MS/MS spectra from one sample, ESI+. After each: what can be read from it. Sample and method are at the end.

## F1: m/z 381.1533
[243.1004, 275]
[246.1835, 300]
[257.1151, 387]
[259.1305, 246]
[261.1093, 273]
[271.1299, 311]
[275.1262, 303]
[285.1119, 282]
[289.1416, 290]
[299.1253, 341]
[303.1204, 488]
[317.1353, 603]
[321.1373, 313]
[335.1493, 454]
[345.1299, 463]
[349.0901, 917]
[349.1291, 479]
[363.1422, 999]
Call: Losses from the precursor: H2O to 363.1422, 2 H2O to 345.1299, CH2O2 + H2O to 317.1353. Elutes at 283 s.

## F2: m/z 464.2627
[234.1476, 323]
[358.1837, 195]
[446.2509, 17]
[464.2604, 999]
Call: Ion formula probably C25H38NO7+. Elutes at 277 s.
Peak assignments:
- 234.1476: C14H20NO2+
- 358.1837: C17H28NO7+
- 446.2509: C25H36NO6+ (loss of H2O)
- 464.2604: C25H38NO7+ (precursor)

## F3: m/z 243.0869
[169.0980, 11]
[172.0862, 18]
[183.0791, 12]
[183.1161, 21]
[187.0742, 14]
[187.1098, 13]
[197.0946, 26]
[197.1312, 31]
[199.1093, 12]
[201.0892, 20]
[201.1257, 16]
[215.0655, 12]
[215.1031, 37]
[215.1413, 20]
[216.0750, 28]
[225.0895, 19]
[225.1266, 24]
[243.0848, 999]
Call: The ion is C12H11N4O2+. This scan alone may not settle the call. Elutes at 274 s.

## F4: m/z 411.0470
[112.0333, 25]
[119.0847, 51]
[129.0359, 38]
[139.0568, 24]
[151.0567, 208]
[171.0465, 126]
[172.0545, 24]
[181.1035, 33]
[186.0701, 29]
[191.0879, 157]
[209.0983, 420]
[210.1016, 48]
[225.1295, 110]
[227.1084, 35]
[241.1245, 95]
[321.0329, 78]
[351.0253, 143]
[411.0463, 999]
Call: Ranked ion formulas (unconfirmed): C16H20BrN4O2S+ (score 0.27, explains 88%). Losses from the precursor: C2H4O2 to 351.0253. Small ions: 119.0847 C9H11+. Elutes at 279 s.

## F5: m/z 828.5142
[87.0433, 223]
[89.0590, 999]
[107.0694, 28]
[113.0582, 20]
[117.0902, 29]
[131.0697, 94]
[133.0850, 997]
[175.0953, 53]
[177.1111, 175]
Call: Likely OCCOCCOCCOCCOCCOCCOCCOCCOCCOCCOCCOCCOCCOCCOCCOCCOCCOCCO (C36H74O19, [M+NH4]+). Likely class: Organooxygen compounds. Elutes at 285 s.
Candidates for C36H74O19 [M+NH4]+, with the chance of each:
- 70% OCCOCCOCCOCCOCCOCCOCCOCCOCCOCCOCCOCCOCCOCCOCCOCCOCCOCCO
- 30% none of these
Peak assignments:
- 87.0433: C4H7O2+
- 89.0590: C4H9O2+ from *CCOCCO
- 131.0697: C6H11O3+
- 133.0850: C6H13O3+ from *CCOCCOCCO
- 175.0953: C8H15O4+
- 177.1111: C8H17O4+ from *CCOCCOCCOCCO

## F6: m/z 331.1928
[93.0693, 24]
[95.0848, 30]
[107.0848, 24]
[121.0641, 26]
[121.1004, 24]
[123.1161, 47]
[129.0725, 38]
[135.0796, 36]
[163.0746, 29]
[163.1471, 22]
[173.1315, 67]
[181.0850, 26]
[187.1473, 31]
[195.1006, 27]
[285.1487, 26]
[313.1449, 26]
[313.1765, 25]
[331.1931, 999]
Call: Ranked ion formulas (unconfirmed): C17H31O4S+ (score 0.58, explains 86%). If right, neutral C17H30O4S, [M+H]+. If C17H31O4S+: assigned ions: 195.1006 C11H15O3+, 187.1473 C14H19+, 181.0850 C10H13O3+, 173.1315 C13H17+, 163.1471 C12H19+, 163.0746 C10H11O2+, 135.0796 C9H11O+, 129.0725 C7H13S+, 123.1161 C9H15+, 121.1004 C9H13+, 121.0641 C8H9O+, 107.0848 C8H11+, 95.0848 C7H11+, 93.0693 C7H9+. Elutes at 275 s.

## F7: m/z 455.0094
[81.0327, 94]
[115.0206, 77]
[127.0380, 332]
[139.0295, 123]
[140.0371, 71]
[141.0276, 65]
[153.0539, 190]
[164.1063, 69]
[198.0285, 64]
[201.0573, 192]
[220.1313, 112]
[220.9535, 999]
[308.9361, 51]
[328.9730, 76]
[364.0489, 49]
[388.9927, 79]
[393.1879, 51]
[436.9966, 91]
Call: Small ions: 164.1063 C10H14NO+, 153.0539 C8H9O3+, 127.0380 C6H7O3+, 81.0327 C5H5O+. Elutes at 273 s.

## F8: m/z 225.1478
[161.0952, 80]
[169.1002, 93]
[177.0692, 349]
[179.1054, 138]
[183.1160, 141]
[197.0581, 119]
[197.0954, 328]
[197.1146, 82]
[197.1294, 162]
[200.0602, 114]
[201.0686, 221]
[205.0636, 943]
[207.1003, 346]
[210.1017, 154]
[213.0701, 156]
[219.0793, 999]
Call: The ion is C13H21O3+. This scan alone may not settle the call. Elutes at 278 s.

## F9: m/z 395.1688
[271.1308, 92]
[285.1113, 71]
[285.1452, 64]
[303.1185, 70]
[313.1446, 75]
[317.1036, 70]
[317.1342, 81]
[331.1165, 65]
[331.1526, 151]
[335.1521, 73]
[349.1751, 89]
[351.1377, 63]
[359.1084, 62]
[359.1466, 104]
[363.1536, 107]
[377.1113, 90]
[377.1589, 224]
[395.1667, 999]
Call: Likely formula C20H26O8 ([M+H]+, ion C20H27O8+). Elutes at 282 s.
Peak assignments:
- 271.1308: C17H19O3+
- 285.1113: C17H17O4+
- 331.1165: C18H19O6+ (loss of C2H8O2)
- 331.1526: C19H23O5+ (loss of CH2O2 + H2O)
- 359.1466: C20H23O6+ (loss of 2 H2O)
- 395.1667: C20H27O8+ (precursor)

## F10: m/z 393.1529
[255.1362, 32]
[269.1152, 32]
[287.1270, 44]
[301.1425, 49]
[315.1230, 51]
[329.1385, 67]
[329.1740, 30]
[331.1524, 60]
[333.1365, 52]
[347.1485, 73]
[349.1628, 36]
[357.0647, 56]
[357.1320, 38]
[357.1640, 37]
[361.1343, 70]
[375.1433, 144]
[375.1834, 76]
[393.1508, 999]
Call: The ion is C20H25O8+. Elutes at 287 s.

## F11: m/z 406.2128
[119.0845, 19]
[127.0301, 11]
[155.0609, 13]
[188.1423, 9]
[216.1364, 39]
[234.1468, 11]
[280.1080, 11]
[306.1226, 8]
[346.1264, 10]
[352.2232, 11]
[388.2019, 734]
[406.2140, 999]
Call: Likely formula C23H32ClNO3 ([M+H]+, ion C23H33ClNO3+). Elutes at 280 s.
Candidates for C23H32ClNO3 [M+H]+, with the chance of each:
- 46% halichlorine, CC1C=CC(O)C=C(Cl)CCOC(=O)C2=CCC3CCCC4(CCCC14)N3C2
- 54% none of these
Peak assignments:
- 216.1364: C14H18NO+
- 388.2019: C23H31ClNO2+ (loss of H2O)
- 406.2140: C23H33ClNO3+ (precursor)

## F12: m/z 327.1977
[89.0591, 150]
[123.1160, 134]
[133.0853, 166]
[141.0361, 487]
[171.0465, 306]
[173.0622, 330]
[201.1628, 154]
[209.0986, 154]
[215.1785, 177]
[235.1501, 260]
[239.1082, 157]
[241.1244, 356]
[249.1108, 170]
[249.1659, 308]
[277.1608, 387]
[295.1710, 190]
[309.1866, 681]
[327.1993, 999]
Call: Losses from the precursor: H2O to 309.1866, CH4O to 295.1710. Small ions: 133.0853 C6H13O3+, 123.1160 C9H15+, 89.0591 C4H9O2+. Elutes at 273 s.

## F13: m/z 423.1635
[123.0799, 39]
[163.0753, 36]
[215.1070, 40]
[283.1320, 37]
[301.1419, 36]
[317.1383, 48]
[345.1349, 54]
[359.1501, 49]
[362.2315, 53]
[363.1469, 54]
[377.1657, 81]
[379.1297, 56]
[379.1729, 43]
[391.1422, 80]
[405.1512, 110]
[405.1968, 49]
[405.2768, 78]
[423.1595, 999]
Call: Losses from the precursor: H2O to 405.1512, CO2 to 379.1729. Small ions: 123.0799 C8H11O+. Elutes at 285 s.

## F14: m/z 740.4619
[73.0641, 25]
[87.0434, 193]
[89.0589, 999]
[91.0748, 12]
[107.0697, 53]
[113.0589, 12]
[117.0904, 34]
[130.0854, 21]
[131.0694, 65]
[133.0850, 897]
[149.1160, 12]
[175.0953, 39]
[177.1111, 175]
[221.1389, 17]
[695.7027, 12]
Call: Likely HO-PEG16-OH, OCCOCCOCCOCCOCCOCCOCCOCCOCCOCCOCCOCCOCCOCCOCCOCCO (C32H66O17, [M+NH4]+). Likely class: Organooxygen compounds. Elutes at 272 s.
Candidates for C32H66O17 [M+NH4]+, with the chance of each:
- 84% HO-PEG16-OH, OCCOCCOCCOCCOCCOCCOCCOCCOCCOCCOCCOCCOCCOCCOCCOCCO
- 16% none of these
Peak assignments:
- 87.0434: C4H7O2+
- 89.0589: C4H9O2+ from *CCOCCO
- 107.0697: C4H11O3+ from *OCCOCCO
- 131.0694: C6H11O3+
- 133.0850: C6H13O3+ from *CCOCCOCCO
- 177.1111: C8H17O4+ from *CCOCCOCCOCCO

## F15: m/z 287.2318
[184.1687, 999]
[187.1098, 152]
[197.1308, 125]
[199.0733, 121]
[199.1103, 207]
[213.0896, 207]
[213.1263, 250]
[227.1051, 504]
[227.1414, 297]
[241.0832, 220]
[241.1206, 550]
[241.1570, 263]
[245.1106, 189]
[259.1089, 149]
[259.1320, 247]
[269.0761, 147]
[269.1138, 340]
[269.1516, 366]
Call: Ion formula probably C15H31N2O3+. This scan alone may not settle the call. Elutes at 289 s.

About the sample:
Source given for the study: environmental samples
Acquired on: LTQ Orbitrap Elite
Material: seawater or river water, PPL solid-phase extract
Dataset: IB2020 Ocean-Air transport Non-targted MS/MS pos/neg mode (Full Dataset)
